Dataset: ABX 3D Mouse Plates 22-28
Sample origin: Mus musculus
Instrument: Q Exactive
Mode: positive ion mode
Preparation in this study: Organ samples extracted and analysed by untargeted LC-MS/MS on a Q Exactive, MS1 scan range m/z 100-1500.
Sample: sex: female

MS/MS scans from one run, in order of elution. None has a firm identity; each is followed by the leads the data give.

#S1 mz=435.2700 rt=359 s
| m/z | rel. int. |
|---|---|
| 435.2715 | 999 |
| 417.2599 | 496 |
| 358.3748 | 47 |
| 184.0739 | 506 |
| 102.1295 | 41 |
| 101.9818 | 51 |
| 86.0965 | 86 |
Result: Mass differences fit H2O to 417.2599. Small ions: 86.0965 C5H12N+.

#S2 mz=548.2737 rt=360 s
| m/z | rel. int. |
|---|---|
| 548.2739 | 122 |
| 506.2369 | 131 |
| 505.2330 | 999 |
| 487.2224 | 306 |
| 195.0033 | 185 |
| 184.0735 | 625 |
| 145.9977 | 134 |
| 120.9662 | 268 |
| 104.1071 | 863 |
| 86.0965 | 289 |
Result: Peaks explained: 505.2330 C25H39NaO7P+, 104.1071 C5H14NO+. Ion formula probably C27H44NNaO7P+.

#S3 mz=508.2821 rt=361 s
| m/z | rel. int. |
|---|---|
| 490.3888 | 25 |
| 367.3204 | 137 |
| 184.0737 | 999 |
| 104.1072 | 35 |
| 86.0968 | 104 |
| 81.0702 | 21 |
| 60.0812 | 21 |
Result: Tentatively the lipid LPE 22:6 (C27H44NO7P, [M+H-H2O]+). This ion alone may not settle the call.

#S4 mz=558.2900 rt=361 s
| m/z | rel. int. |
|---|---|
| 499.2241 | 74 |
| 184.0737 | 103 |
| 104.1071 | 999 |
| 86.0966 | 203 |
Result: Tentative formulas, best first: C27H44NO11+, score 0.17. Small ions: 104.1071 C5H14NO+, 86.0966 C5H12N+. Possible markers: 104.1071 (choline).

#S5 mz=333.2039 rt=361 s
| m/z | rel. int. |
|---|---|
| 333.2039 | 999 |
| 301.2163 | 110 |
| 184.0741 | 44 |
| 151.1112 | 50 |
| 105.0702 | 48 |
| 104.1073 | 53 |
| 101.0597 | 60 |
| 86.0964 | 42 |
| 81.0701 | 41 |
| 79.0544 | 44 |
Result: Small ions: 105.0702 C8H9+, 104.1073 C5H14NO+, 101.0597 C5H9O2+, 86.0964 C5H12N+, 81.0701 C6H9+, 79.0544 C6H7+. Possible markers: 104.1073 (choline).

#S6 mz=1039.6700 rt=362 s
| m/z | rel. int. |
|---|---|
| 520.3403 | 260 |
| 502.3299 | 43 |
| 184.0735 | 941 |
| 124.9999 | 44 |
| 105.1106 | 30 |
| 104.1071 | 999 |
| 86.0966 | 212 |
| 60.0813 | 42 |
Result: Ion formula probably C52H101N2O14P2+.

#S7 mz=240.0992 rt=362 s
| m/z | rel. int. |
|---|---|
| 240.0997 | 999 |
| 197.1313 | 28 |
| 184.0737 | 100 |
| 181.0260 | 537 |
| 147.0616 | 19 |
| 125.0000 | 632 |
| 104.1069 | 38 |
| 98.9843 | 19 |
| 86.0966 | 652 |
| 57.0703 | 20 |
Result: Fragments: 125.0000 C2H6O4P+, 86.0966 C5H12N+. Tentatively C[N+](C)(C)CCOP(=O)(O)OCCC=O or a related isomer (C8H19NO5P, [M]+).
Possible structures (probability): 0.30 Glycero-3-phosphocholine, C[N+](C)(C)CCOP(=O)([O-])OCC(O)CO as [M+H-H2O]+ | 0.21 C[N+](C)(C)CCOP(=O)(O)OCCC=O as [M]+ | 0.06 C[N+](C)(C)CCOP(=O)([O-])OCC1CO1 as [M+H]+ | 0.06 2-oxopropyl 2-(trimethylazaniumyl)ethyl phosphate, CC(=O)COP(=O)([O-])OCC[N+](C)(C)C as [M]+ | 0.37 not listed

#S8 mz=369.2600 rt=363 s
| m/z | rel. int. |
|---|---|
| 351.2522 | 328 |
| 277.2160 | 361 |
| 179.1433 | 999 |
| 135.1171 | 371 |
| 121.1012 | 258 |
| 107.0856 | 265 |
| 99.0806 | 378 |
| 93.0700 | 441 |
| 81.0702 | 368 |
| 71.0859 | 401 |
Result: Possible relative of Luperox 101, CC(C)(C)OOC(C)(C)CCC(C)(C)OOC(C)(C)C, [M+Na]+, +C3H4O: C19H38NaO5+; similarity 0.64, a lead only. Tentative formulas, best first: C16H37N2O7+, score 0.16. Small ions: 135.1171 C10H15+, 121.1012 C9H13+, 107.0856 C8H11+, 99.0806 C6H11O+, 93.0700 C7H9+, 81.0702 C6H9+, 71.0859 C5H11+.

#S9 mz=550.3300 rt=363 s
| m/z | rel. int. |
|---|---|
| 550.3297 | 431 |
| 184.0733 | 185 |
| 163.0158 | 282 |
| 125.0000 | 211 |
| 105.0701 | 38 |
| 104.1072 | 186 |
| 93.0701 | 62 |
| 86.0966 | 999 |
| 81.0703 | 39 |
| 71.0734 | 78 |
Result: Peaks explained: 163.0158 C5H8O4P+, 125.0000 C2H6O4P+, 86.0966 C5H12N+. Ion formula probably C30H49NO6P+.
Possible structures for C30H49NO6P [M]+ (probability): 0.09 CCC=CCC=CCC=CCC=CCC=CCC=CCCC(=O)OCC1COP(=O)(OCC[N+](C)(C)C)O1 (in silico) | 0.91 not listed

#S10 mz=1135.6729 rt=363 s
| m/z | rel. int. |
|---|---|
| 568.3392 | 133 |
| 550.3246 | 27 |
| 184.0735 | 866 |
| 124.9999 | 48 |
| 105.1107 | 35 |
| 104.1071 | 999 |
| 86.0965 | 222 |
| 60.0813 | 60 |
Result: Ion formula probably C60H101N2O14P2+. A better scan would help confirm this.

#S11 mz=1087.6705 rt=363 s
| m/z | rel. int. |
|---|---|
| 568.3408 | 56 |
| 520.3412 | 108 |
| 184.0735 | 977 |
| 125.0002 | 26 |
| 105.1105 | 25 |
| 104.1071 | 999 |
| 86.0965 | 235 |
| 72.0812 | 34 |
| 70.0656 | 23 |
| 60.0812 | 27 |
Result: Fragment formulas: 184.0735 C5H15NO4P+, 104.1071 C5H14NO+. Ion formula probably C56H101N2O14P2+.

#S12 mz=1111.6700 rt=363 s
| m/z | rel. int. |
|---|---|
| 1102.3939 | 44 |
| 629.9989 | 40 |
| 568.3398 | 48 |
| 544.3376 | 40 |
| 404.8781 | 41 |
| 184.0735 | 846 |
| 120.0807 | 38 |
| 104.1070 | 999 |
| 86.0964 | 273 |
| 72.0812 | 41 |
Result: Small ions: 104.1070 C5H14NO+, 86.0964 C5H12N+. Possible markers: 104.1070 (choline).

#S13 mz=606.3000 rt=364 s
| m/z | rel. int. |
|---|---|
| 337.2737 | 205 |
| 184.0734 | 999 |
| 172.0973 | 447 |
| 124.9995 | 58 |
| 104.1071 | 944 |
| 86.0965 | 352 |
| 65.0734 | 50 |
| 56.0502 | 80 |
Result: Small ions: 172.0973 C8H14NO3+, 104.1071 C5H14NO+, 86.0965 C5H12N+. Possible markers: 104.1071 (choline).

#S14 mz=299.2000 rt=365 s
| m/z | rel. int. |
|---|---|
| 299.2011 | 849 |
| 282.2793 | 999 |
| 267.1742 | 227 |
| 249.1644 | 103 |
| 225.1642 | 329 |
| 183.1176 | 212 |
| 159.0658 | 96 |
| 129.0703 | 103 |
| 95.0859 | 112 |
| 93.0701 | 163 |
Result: Composition C20H27O2+; not identified further. A better scan would help confirm this.

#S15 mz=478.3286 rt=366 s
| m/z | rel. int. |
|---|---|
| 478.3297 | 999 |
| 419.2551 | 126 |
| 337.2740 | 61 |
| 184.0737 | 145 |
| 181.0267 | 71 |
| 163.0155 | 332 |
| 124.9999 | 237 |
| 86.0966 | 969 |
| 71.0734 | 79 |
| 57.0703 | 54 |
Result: Main product ions: 163.0155 C5H8O4P+, 86.0966 C5H12N+. Likely the lipid LPC 16:0 (C24H50NO7P, [M+H-H2O]+).
